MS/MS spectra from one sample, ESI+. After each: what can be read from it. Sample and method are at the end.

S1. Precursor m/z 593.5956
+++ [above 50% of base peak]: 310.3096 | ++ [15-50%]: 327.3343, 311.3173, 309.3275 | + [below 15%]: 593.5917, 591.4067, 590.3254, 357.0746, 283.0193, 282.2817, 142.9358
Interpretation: [M+H]+ of C38H76N2O2; a weak lead is CCCCCCCCCCCCCCCCCC(=O)NCCNC(=O)CCCCCCCCCCCCCCCCC or something close to it. This scan alone may not settle the call. Estimated probability 0.62. RT 8.2 min.
Chance of each structure for C38H76N2O2 [M+H]+: CCCCCCCCCCCCCCCCCC(=O)NCCNC(=O)CCCCCCCCCCCCCCCCC, p=62% | N-(2-aminoethyl)-N-octadecanoyloctadecanamide, CCCCCCCCCCCCCCCCCC(=O)N(CCN)C(=O)CCCCCCCCCCCCCCCCC, p=4% | other, p=34%

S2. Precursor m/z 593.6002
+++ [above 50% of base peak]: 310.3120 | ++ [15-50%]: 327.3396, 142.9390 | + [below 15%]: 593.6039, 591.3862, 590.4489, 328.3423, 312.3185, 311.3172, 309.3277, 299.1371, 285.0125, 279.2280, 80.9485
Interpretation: [M+H]+ of C38H76N2O2; a weak lead is CCCCCCCCCCCCCCCCCC(=O)NCCNC(=O)CCCCCCCCCCCCCCCCC or something close to it. This scan alone may not settle the call. Estimated probability 0.51. RT 8.2 min.
Chance of each structure for C38H76N2O2 [M+H]+: CCCCCCCCCCCCCCCCCC(=O)NCCNC(=O)CCCCCCCCCCCCCCCCC, p=51% | CC(C)CCCCCCCCCCCCCCC(=O)NCCNC(=O)CCCCCCCCCCCCCCC(C)C, p=8% | other, p=41%

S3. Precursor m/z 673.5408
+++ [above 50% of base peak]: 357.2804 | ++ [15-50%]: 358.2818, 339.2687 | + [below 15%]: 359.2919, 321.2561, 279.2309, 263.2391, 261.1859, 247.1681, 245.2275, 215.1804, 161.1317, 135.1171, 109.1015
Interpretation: Best ion formula, uncertain: C42H73O6+. Estimated probability 0.55. RT 8.3 min.
Chance of each structure for C42H72O6 [M+H]+: CCCCCCC(O)CC=CCCCCCCCC(=O)OC1CCC2(C)C(CCC3C2CC(O)C2(C)C(C(C)CCC(=O)O)CCC32)C1 (in silico), p=7% | CCCCCCC(O)CC=CCCCCCCCC(=O)OC1CCC2(C)C(C1)CC(O)C1C2CCC2(C)C(C(C)CCC(=O)O)CCC12 (in silico), p=4% | other, p=89%

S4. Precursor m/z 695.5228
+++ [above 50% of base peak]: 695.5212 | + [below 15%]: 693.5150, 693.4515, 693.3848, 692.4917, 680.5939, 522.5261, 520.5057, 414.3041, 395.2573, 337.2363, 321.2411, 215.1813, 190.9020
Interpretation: Fragment formulas: 395.2573 C24H36NaO3+, 321.2411 C18H34NaO3+. Best ion formula, uncertain: C42H72NaO6+. RT 8.3 min.

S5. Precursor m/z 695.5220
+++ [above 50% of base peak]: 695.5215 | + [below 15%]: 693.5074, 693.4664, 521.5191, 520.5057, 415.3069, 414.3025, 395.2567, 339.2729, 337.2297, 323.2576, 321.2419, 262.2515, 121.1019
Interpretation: Best ion formula, uncertain: C42H72NaO6+. This scan alone may not settle the call. RT 8.3 min.

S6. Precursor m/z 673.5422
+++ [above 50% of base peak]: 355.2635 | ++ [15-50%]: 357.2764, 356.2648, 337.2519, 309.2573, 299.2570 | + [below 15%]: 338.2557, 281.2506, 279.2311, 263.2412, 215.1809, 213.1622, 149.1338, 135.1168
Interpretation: [M+H]+ of C42H72O6; a weak lead is CCCCCCCCC=CCCCCCCCC(=O)OC1CCC2(C)C(C1)CC(O)C1C2CC(O)C2(C)C(C(C)CCC(=O)O)CCC12 or something close to it. Likely class: Steroids and steroid derivatives. This scan alone may not settle the call. Estimated probability 0.70. RT 8.4 min.

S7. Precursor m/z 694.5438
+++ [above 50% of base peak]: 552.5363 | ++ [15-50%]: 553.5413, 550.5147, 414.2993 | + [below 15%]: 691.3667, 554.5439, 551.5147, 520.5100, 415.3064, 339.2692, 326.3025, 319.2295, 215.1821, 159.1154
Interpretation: Best ion formula, uncertain: C44H72NO5+. This scan alone may not settle the call. RT 8.5 min.

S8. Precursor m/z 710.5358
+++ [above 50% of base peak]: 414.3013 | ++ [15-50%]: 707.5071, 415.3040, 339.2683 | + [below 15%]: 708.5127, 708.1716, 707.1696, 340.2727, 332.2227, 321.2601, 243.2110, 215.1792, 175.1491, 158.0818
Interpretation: Peaks explained: 414.3013 C26H40NO3+, 339.2683 C24H35O+, 215.1792 C16H23+. Best ion formula, uncertain: C44H72NO6+. Estimated probability 0.53. RT 8.5 min.
Chance of each structure for C44H71NO6 [M+H]+: CCC=CCC=CCC=CCCCCCCCC(=O)OC1CCC2(C)C(CCC3C2CC(O)C2(C)C(C(C)CCC(=O)NCC(=O)O)CCC32)C1, p=21% | other, p=79%

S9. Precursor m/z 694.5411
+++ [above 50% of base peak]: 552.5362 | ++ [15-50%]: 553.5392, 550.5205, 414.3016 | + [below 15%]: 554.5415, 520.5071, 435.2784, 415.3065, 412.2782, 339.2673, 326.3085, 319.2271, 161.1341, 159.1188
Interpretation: Best ion formula, uncertain: C44H72NO5+. This scan alone may not settle the call. RT 8.5 min.

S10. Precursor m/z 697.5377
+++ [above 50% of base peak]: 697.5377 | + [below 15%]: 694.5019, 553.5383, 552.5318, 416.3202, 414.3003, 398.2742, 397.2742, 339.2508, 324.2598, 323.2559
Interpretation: Ion C42H74NaO6+, likely [M+Na]+ of C42H74O6; structure open. Likely class: Steroids and steroid derivatives. This scan alone may not settle the call. Estimated probability 0.75. RT 8.6 min.
Chance of each structure for C42H74O6 [M+Na]+: CCCCCCC(O)CCCCCCCCCCC(=O)OC1CCC2(C)C(CCC3C2CC(O)C2(C)C(C(C)CCC(=O)O)CCC32)C1 (in silico), p=10% | CCCCCCC(O)CCCCCCCCCCC(=O)OC1CCC2(C)C(C1)CC(O)C1C2CCC2(C)C(C(C)CCC(=O)O)CCC12 (in silico), p=3% | other, p=87%

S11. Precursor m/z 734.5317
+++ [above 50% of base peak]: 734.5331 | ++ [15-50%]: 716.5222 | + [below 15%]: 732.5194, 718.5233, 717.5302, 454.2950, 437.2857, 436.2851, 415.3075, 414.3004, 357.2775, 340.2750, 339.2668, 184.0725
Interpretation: Peaks explained: 716.5222 C44H71NNaO5+, 436.2851 C28H38NO3+, 415.3075 C23H43O6+, 414.3004 C26H40NO3+, 339.2668 C22H36NaO+, 184.0725 C10H11NNaO+. [M+Na]+ of C44H73NO6; a weak lead is CCCCCC=CCC=CCCCCCCCC(=O)OC1CCC2(C)C(CCC3C2CC(O)C2(C)C(C(C)CCC(=O)NCC(=O)O)CCC32)C1 or something close to it. Likely class: Steroids and steroid derivatives. Estimated probability 0.54. RT 8.6 min.
Chance of each structure for C44H73NO6 [M+Na]+: CCCCCC=CCC=CCCCCCCCC(=O)OC1CCC2(C)C(CCC3C2CC(O)C2(C)C(C(C)CCC(=O)NCC(=O)O)CCC32)C1, p=54% | other, p=46%

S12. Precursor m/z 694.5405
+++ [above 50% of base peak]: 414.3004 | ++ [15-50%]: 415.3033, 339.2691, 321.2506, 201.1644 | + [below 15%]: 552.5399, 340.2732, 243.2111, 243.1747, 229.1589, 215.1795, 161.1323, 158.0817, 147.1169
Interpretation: [M+H-H2O]+ of C44H73NO6; a weak lead is CCCCCC=CCC=CCCCCCCCC(=O)OC1CCC2(C)C(CCC3C2CC(O)C2(C)C(C(C)CCC(=O)NCC(=O)O)CCC32)C1 or something close to it. Estimated probability 0.58. RT 8.7 min.
Chance of each structure for C44H73NO6 [M+H-H2O]+: CCCCCC=CCC=CCCCCCCCC(=O)OC1CCC2(C)C(CCC3C2CC(O)C2(C)C(C(C)CCC(=O)NCC(=O)O)CCC32)C1, p=58% | other, p=42%

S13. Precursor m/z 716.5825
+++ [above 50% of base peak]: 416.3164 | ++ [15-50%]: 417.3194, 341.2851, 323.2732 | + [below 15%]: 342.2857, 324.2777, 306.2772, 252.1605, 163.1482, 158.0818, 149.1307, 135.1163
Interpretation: Main product ions: 416.3164 C26H42NO3+, 341.2851 C24H37O+. Ion C44H78NO6+, likely [M+H]+ of C44H77NO6; structure open. Likely class: Steroids and steroid derivatives. Estimated probability 0.88. RT 8.7 min.
Chance of each structure for C44H77NO6 [M+H]+: CCCCCCC(O)CCCCCCCCCCC(=O)OC1CCC2(C)C(CCC3C2CCC2(C)C(C(C)CCC(=O)NCC(=O)O)CCC32)C1 (in silico), p=17% | other, p=83%

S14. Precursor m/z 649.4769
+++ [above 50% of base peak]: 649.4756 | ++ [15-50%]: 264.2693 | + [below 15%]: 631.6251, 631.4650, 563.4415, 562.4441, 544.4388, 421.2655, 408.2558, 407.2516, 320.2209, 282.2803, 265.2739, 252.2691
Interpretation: [M+Na]+ of C35H66N2O7; a weak lead is CCCCCCCCCCCC(CCCCCCCC(=O)NCC(=O)NC(CO)C(=O)O)OC(=O)CCCCCCCCC or something close to it. Likely class: Carboxylic acids and derivatives. Another ion of the same compound would help confirm this. Estimated probability 0.52. RT 8.7 min.

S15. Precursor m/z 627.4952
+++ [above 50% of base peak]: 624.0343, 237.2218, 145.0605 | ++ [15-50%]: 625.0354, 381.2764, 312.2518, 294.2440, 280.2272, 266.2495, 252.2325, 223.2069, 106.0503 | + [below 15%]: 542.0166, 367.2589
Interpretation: Composition C35H67N2O7+; not identified further. Likely class: Carboxylic acids and derivatives. Estimated probability 0.98. RT 8.8 min.

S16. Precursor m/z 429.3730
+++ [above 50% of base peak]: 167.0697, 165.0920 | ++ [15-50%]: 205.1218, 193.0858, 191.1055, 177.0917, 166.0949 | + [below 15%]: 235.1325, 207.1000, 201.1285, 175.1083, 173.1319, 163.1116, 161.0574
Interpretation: Composition C29H49O2+; not identified further. This scan alone may not settle the call. Estimated probability 0.96. RT 8.8 min.

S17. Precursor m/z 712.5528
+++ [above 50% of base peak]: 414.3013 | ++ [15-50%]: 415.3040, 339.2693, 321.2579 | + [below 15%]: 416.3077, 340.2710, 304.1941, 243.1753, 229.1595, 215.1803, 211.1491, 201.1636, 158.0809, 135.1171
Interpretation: [M+H]+ of C44H73NO6; a weak lead is CCCCCC=CCC=CCCCCCCCC(=O)OC1CCC2(C)C(CCC3C2CC(O)C2(C)C(C(C)CCC(=O)NCC(=O)O)CCC32)C1 or something close to it. Likely class: Steroids and steroid derivatives. Estimated probability 0.59. RT 8.9 min.
Chance of each structure for C44H73NO6 [M+H]+: CCCCCC=CCC=CCCCCCCCC(=O)OC1CCC2(C)C(CCC3C2CC(O)C2(C)C(C(C)CCC(=O)NCC(=O)O)CCC32)C1, p=59% | other, p=41%

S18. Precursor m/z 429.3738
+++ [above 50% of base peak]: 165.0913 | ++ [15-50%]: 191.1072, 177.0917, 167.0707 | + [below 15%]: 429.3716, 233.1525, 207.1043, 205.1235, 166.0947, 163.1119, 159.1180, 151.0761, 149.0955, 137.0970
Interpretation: Best ion formula, uncertain: C29H49O2+. Estimated probability 0.58. RT 8.9 min.
Chance of each structure: Cc1c(C)c2c(c(C)c1O)C=CC(C)(CCCC(C)CCCC(C)CCCC(C)C)O2 as [M+H]+, p=30% | Tocopherylquinone, CC1=C(C)C(=O)C(CCC(C)(O)CCCC(C)CCCC(C)CCCC(C)C)=C(C)C1=O as [M+H-H2O]+, p=7% | other, p=63%

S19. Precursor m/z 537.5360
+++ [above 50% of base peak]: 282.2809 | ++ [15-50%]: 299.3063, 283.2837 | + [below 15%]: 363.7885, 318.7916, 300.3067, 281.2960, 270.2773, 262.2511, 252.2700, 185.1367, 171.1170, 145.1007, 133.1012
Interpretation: Composition C34H69N2O2+; not identified further. This scan alone may not settle the call. RT 8.9 min.

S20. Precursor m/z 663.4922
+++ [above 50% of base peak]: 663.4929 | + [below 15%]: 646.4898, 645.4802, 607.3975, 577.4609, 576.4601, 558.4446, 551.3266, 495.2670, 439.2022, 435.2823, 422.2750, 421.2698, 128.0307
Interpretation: Composition C36H68N2NaO7+; not identified further. This scan alone may not settle the call. RT 8.9 min.

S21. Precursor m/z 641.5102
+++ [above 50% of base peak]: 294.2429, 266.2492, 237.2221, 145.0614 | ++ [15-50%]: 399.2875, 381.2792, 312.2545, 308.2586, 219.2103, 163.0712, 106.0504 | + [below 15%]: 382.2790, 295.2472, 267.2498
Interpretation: Ion C36H69N2O7+, likely [M+H]+ of C36H68N2O7; structure open. Likely class: Carboxylic acids and derivatives. Estimated probability 0.98. RT 8.9 min.
Chance of each structure for C36H68N2O7 [M+H]+: Topostin D (D640), CCCCCCCCCCCCCC(CC(=O)NCC(=O)NC(CO)C(=O)O)OC(=O)CCCCCCCCCCCC(C)C, p=21% | CC(C)CCCCCCCCCCCC(=O)OC(CCCCCCCCCCC(C)C)CC(=O)NCC(=O)NC(CO)C(=O)O, p=20% | NAGlySer 15:0/16:0, CCCCCCCCCCCCCCC(=O)OC(CCCCCCCC)CCCCCCC(=O)NCC(=O)NC(CO)C(=O)O, p=13% | other, p=46%

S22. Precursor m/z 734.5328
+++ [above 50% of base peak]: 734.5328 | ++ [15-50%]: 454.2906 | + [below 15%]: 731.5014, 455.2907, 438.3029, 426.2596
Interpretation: Best ion formula, uncertain: C44H73NNaO6+. This scan alone may not settle the call. RT 9.0 min.

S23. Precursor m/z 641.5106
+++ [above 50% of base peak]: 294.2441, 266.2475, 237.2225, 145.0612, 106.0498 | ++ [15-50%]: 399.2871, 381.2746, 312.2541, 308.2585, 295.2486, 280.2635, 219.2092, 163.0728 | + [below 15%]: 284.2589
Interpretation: Main product ions: 294.2441 C18H32NO2+, 266.2475 C17H32NO+. Ion C36H69N2O7+, likely [M+H]+ of C36H68N2O7; structure open. Likely class: Carboxylic acids and derivatives. Estimated probability 0.96. RT 9.0 min.
Chance of each structure for C36H68N2O7 [M+H]+: Topostin D (D640), CCCCCCCCCCCCCC(CC(=O)NCC(=O)NC(CO)C(=O)O)OC(=O)CCCCCCCCCCCC(C)C, p=21% | CC(C)CCCCCCCCCCCC(=O)OC(CCCCCCCCCCC(C)C)CC(=O)NCC(=O)NC(CO)C(=O)O, p=20% | NAGlySer 15:0/16:0, CCCCCCCCCCCCCCC(=O)OC(CCCCCCCC)CCCCCCC(=O)NCC(=O)NC(CO)C(=O)O, p=13% | other, p=46%

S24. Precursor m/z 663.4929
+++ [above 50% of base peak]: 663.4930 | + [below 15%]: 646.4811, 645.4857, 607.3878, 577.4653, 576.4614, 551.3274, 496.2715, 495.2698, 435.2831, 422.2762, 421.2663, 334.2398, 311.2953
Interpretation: [M+Na]+ of C36H68N2O7; a weak lead is Topostin D (D640), CCCCCCCCCCCCCC(CC(=O)NCC(=O)NC(CO)C(=O)O)OC(=O)CCCCCCCCCCCC(C)C or something close to it. Estimated probability 0.50. RT 9.0 min.
Chance of each structure for C36H68N2O7 [M+Na]+: CC(C)CCCCCCCCCCCC(=O)OC(CCCCCCCCCCC(C)C)CC(=O)NCC(=O)NC(CO)C(=O)O, p=30% | Topostin D (D640), CCCCCCCCCCCCCC(CC(=O)NCC(=O)NC(CO)C(=O)O)OC(=O)CCCCCCCCCCCC(C)C, p=6% | NAGlySer 15:0/16:0, CCCCCCCCCCCCCCC(=O)OC(CCCCCCCC)CCCCCCC(=O)NCC(=O)NC(CO)C(=O)O, p=3% | other, p=61%

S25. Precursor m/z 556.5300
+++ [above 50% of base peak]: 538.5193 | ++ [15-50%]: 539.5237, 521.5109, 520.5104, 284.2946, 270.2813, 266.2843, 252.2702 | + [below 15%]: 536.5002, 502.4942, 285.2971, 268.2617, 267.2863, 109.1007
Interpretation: Likely the lipid Cer 34:0;O3 (C34H69NO4, [M+H]+). This scan alone may not settle the call. Estimated probability 0.81. RT 9.0 min.

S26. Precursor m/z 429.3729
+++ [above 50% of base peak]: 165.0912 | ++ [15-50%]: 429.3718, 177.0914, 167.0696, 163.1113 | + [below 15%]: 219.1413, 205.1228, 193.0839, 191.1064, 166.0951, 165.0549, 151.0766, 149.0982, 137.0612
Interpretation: Composition C29H49O2+; not identified further. Likely class: Prenol lipids. This scan alone may not settle the call. Estimated probability 0.94. RT 9.1 min.
Chance of each structure for C29H48O2 [M+H]+: C=C(C)CCCC(C)CCCC(C)CCCC1(C)CCc2c(C)c(O)c(C)c(C)c2O1, p=30% | C=C(C)C(CCC(C)CCCC(C)C)CCC1(C)CCc2c(C)c(O)c(C)c(C)c2O1, p=3% | other, p=67%

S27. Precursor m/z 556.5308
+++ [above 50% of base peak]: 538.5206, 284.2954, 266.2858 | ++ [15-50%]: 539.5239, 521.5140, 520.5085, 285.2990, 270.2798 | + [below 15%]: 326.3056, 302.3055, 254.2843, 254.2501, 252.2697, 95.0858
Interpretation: Likely the lipid Cer 34:0;O3 (C34H69NO4, [M+H]+). Estimated probability 0.86. RT 9.1 min.

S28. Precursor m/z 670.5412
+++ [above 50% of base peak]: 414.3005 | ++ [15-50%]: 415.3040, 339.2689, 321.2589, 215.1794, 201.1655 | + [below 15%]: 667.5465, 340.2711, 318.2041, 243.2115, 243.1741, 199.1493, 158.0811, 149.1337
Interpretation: Fragments: 414.3005 C26H40NO3+, 339.2689 C24H35O+, 215.1794 C16H23+. [M+H-H2O]+ of C42H73NO6; a weak lead is CCCCCCCCCCCCCCCC(=O)OC1CCC2(C)C(CCC3C2CC(O)C2(C)C(C(C)CCC(=O)NCC(=O)O)CCC32)C1 or something close to it. Estimated probability 0.55. RT 9.1 min.
Chance of each structure for C42H73NO6 [M+H-H2O]+: CCCCCCCCCCCCCCCC(=O)OC1CCC2(C)C(CCC3C2CC(O)C2(C)C(C(C)CCC(=O)NCC(=O)O)CCC32)C1, p=55% | other, p=45%

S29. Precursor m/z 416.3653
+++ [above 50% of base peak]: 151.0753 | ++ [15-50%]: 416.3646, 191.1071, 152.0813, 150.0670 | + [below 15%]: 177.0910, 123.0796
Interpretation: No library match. Candidate ion formulas, none certain: C24H51NO2P+, score 0.10. RT 9.2 min.
